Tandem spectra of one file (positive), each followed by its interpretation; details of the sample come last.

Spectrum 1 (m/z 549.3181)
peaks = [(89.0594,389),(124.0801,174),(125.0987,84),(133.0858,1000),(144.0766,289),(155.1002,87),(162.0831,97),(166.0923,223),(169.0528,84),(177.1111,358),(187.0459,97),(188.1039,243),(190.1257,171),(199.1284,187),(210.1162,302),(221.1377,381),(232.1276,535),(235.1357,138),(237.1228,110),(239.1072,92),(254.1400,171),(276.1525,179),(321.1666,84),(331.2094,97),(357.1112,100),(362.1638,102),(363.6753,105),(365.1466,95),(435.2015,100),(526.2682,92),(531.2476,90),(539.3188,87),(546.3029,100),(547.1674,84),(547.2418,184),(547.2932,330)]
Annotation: Low-mass fragments fit 133.0858 C6H13O3+, 89.0594 C4H9O2+. Possible markers: 133.0858 (polyethylene glycol unit), 89.0594 (polyethylene glycol unit). tR 3.4 min.

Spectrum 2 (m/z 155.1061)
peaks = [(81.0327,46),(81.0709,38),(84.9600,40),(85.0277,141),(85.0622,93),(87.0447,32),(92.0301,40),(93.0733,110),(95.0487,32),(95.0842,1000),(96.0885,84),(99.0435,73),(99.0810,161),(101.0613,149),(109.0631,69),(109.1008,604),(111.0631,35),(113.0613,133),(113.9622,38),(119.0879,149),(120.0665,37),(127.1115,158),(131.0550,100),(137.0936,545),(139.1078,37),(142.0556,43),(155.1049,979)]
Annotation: Composition C9H15O2+; not identified further. A better scan would help confirm this. tR 3.4 min.

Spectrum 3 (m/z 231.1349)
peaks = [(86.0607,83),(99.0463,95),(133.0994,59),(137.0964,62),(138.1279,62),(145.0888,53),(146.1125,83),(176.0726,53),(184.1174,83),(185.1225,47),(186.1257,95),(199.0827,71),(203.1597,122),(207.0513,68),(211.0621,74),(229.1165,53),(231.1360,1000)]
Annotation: Composition C13H20NaO2+; not identified further. This ion alone may not settle the call. tR 3.4 min.

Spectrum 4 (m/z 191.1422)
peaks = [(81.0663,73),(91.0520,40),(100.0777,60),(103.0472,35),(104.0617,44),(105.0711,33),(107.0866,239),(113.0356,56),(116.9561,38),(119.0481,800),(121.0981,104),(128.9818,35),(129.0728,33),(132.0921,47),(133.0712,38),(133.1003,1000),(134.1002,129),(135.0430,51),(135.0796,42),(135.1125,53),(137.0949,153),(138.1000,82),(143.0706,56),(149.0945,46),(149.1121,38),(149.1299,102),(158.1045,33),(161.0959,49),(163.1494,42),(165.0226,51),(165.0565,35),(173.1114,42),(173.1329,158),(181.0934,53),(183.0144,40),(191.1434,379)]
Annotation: Composition C13H19O+; not identified further. A better scan would help confirm this. Estimated probability 0.96. tR 3.4 min.
Peaks: 191.1434 = C13H19O+ (precursor); 161.0959 = C11H13O+ loss of C2H6; 137.0949 = C9H13O+ loss of C4H6; 135.0796 = C9H11O+ loss of C4H8; 133.1003 = C10H13+ loss of C3H6O; 119.0481 = C8H7O+ loss of C5H12
Possible structures for C13H18O [M+H]+ (probability): 4-(2,4,4-trimethylcyclohexa-1,5-dien-1-yl)but-3-en-2-one, CC(=O)C=CC1=C(C)CC(C)(C)C=C1 5%; 4-(2,6,6-trimethylcyclohex-2-en-1-ylidene)but-3-en-2-one, CC(=O)C=C=C1C(C)=CCCC1(C)C 4%; 4-(4,6,6-trimethylcyclohexa-1,3-dien-1-yl)but-3-en-2-one, CC(=O)C=CC1=CC=C(C)CC1(C)C 3%; something else 88%

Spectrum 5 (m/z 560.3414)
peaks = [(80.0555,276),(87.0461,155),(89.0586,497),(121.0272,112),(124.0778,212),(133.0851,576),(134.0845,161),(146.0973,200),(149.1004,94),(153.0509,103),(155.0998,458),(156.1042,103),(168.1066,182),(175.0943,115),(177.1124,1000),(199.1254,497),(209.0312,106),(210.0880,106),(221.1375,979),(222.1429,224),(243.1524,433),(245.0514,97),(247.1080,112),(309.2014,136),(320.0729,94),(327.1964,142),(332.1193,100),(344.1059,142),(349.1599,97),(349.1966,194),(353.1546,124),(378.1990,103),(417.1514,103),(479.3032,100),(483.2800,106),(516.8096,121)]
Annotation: Tentative composition C28H50NO10+. A better scan would help confirm this. tR 3.4 min.

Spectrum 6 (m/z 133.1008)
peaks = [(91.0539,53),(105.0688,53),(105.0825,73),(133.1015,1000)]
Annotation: Composition C10H13+; not identified further. Estimated probability 1.00. tR 3.4 min.
Peaks: 133.1015 = C10H13+ (precursor); 105.0688 = C8H9+ loss of C2H4; 91.0539 = C7H7+ loss of C3H6

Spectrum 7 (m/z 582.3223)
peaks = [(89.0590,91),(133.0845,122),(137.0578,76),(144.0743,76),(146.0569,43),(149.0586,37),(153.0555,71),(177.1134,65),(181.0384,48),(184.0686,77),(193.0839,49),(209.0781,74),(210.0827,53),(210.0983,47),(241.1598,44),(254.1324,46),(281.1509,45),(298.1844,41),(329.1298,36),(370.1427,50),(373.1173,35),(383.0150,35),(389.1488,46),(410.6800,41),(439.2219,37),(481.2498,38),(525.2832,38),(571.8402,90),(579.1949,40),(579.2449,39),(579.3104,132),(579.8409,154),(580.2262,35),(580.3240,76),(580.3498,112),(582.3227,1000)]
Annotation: Tentative composition C28H49NNaO10+. This ion alone may not settle the call. tR 3.4 min.

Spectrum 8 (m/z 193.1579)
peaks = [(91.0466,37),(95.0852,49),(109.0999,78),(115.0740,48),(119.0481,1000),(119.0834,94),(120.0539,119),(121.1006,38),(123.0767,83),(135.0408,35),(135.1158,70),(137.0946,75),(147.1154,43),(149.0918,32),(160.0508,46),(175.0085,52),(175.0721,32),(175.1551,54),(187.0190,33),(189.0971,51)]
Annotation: Composition C13H21O+; not identified further. A better scan would help confirm this. tR 3.4 min.

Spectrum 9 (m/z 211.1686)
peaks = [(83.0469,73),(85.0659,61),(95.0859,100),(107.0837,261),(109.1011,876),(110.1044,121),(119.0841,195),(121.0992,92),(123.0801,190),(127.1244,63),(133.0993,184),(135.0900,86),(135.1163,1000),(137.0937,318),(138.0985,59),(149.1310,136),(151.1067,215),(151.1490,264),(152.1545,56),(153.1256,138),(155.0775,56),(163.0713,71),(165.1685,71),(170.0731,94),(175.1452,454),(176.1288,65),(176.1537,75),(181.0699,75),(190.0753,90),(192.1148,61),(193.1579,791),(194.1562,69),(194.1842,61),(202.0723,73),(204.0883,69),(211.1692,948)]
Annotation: C13H23O2+; most likely C13H22O2 as [M+H]+. No structure assigned. A better scan would help confirm this. Estimated probability 0.84. tR 3.5 min.
Peaks: 211.1692 = C13H23O2+ (precursor); 193.1579 = C13H21O+ loss of H2O; 135.1163 = C10H15+ loss of C3H8O2; 123.0801 = C8H11O+ loss of C5H12O; 109.1011 = C8H13+ loss of C5H10O2; 95.0859 = C7H11+ loss of C6H12O2

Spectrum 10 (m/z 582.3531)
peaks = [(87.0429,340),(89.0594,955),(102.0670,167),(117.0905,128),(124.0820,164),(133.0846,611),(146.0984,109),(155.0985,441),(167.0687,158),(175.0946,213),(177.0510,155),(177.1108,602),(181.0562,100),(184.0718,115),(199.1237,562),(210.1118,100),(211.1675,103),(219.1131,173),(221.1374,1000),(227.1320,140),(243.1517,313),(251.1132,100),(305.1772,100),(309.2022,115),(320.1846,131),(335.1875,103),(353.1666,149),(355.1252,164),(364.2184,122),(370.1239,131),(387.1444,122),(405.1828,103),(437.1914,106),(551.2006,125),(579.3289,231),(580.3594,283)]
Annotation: Low-mass fragments fit 117.0905 C6H13O2+, 89.0594 C4H9O2+. Possible markers: 89.0594 (polyethylene glycol unit). tR 3.5 min.

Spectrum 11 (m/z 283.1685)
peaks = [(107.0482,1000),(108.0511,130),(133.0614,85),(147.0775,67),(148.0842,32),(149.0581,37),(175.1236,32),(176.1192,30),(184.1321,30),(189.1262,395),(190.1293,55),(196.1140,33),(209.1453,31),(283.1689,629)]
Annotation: Tentative composition C19H23O2+. A better scan would help confirm this. Estimated probability 0.90. tR 3.5 min.
Peaks: 283.1689 = C19H23O2+ (precursor); 189.1262 = C13H17O+ loss of C6H6O; 107.0482 = C7H7O+ loss of C12H16O

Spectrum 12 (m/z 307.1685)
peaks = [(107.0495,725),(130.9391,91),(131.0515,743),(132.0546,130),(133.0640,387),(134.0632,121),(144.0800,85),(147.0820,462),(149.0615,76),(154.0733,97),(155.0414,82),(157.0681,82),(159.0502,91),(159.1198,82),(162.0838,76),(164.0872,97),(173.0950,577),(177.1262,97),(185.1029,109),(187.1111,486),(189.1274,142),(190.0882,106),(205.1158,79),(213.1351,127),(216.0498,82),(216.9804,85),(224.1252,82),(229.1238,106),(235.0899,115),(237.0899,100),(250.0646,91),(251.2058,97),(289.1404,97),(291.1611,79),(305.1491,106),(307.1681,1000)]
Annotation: Composition C21H23O2+; not identified further. Possibly formed in the source. tR 3.5 min.

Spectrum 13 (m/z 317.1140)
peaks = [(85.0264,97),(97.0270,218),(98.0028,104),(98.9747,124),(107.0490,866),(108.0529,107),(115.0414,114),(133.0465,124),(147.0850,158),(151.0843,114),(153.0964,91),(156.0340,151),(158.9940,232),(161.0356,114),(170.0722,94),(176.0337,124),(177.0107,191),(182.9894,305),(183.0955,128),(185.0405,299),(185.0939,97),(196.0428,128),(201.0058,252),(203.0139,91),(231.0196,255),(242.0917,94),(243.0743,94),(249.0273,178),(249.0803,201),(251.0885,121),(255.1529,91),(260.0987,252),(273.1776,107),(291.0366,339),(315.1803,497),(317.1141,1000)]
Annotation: Tentative composition C19H18NaO3+. This ion alone may not settle the call. Some main peaks are unassigned, so the spectrum may be mixed. tR 3.5 min.

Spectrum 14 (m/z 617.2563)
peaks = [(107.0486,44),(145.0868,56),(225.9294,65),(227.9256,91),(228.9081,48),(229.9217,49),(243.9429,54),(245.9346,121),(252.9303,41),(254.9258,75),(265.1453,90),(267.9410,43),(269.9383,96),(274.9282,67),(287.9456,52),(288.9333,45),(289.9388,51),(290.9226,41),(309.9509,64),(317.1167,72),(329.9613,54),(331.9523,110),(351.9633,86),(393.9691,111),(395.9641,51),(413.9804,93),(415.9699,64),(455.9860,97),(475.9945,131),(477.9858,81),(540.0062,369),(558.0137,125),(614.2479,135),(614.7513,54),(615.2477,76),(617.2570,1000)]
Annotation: Tentative composition C30H42NaO12+. A better scan would help confirm this. Some main peaks are unassigned, so the spectrum may be mixed. tR 3.5 min.

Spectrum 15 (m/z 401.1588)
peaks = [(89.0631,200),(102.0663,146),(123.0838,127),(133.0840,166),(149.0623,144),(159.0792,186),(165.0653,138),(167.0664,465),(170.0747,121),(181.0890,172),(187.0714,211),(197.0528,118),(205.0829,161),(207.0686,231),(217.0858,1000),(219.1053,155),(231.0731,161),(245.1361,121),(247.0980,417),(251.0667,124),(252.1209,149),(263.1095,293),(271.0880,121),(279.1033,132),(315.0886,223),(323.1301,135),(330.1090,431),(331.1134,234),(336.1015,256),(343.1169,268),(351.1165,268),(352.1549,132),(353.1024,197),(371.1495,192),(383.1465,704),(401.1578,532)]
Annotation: Composition C22H25O7+; not identified further. tR 3.5 min.
